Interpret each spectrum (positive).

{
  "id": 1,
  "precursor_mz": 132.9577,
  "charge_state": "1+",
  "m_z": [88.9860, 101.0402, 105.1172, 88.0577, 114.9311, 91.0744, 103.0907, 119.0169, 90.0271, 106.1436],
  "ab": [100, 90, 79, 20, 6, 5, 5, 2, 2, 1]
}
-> Likely inorganic or metal-containing ion. A better scan would help confirm this. Estimated probability 0.70. Retention 10.2 min.

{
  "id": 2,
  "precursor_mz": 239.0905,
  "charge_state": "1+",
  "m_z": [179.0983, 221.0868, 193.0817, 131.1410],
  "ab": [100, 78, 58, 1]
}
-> Ion formula probably C12H15O5+. A better scan would help confirm this. Much of the strong signal is not assigned to this ion. Retention 10.2 min.

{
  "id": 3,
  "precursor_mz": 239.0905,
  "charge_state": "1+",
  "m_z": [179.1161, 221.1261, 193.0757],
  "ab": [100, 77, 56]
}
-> Ion formula probably C12H15O5+. A better scan would help confirm this. Much of the strong signal is not assigned to this ion. Retention 10.2 min.

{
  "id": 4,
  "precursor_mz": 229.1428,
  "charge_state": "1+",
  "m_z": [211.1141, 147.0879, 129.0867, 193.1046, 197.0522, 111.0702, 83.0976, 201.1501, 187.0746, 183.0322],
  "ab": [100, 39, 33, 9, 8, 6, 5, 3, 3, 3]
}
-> Ion formula probably C12H21O4+. A better scan would help confirm this. Much of the strong signal is not assigned to this ion. Retention 10.2 min.

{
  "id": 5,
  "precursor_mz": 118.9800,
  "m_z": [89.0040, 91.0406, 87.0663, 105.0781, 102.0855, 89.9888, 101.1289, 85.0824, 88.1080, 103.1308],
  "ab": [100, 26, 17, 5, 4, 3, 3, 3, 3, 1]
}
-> Likely inorganic or metal-containing ion. A better scan would help confirm this. Estimated probability 0.78. Retention 10.2 min.

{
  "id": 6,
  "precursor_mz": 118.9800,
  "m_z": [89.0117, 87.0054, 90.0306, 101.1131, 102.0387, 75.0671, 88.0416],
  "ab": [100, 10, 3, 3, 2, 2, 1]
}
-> Likely inorganic or metal-containing ion. A better scan would help confirm this. Estimated probability 0.78. Retention 10.2 min.

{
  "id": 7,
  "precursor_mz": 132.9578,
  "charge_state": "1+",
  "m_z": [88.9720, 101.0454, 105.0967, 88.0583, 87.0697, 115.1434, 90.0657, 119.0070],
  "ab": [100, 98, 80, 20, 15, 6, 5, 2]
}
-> Likely inorganic or metal-containing ion. A better scan would help confirm this. Estimated probability 0.68. Retention 10.2 min.

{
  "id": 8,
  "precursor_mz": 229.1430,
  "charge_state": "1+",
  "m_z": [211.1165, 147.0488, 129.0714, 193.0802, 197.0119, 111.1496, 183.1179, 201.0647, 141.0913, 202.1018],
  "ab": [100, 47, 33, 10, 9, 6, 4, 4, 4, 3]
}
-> Ion formula probably C12H21O4+. A better scan would help confirm this. Much of the strong signal is not assigned to this ion. Retention 10.2 min.

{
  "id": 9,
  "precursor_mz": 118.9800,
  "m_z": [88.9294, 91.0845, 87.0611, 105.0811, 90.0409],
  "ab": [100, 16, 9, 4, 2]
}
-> Likely inorganic or metal-containing ion. A better scan would help confirm this. Estimated probability 0.78. Retention 10.2 min.

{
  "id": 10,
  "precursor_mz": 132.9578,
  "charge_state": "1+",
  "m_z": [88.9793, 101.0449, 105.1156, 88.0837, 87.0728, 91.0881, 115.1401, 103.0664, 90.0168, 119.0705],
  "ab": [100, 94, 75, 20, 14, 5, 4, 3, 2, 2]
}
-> Likely inorganic or metal-containing ion. A better scan would help confirm this. Estimated probability 0.71. Retention 10.2 min.

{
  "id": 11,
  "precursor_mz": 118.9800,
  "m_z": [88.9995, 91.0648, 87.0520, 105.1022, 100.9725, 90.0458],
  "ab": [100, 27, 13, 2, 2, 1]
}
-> Likely inorganic or metal-containing ion. A better scan would help confirm this. Estimated probability 0.78. Retention 10.2 min.

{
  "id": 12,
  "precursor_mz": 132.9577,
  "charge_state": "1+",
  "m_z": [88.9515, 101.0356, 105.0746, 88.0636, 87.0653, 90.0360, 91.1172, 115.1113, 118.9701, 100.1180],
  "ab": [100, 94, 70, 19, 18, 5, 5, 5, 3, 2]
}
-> Likely inorganic or metal-containing ion. A better scan would help confirm this. Estimated probability 0.71. Retention 10.2 min.

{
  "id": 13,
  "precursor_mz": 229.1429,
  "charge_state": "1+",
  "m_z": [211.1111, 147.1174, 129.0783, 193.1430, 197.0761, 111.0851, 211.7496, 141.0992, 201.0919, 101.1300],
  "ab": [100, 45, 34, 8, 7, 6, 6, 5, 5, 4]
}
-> Ion formula probably C12H21O4+. A better scan would help confirm this. Much of the strong signal is not assigned to this ion. Retention 10.2 min.

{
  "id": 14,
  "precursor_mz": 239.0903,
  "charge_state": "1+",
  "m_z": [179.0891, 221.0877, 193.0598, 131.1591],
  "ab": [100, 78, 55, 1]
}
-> Ion formula probably C12H15O5+. A better scan would help confirm this. Much of the strong signal is not assigned to this ion. Retention 10.2 min.

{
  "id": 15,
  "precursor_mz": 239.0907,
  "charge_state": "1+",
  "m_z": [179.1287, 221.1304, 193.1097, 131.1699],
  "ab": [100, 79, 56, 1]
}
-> Ion formula probably C12H15O5+. A better scan would help confirm this. Much of the strong signal is not assigned to this ion. Retention 10.2 min.

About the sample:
Sample origin: Homo sapiens
MS platform: LTQ Orbitrap Velos (Thermo Scientific)
Material: maternal plasma
Data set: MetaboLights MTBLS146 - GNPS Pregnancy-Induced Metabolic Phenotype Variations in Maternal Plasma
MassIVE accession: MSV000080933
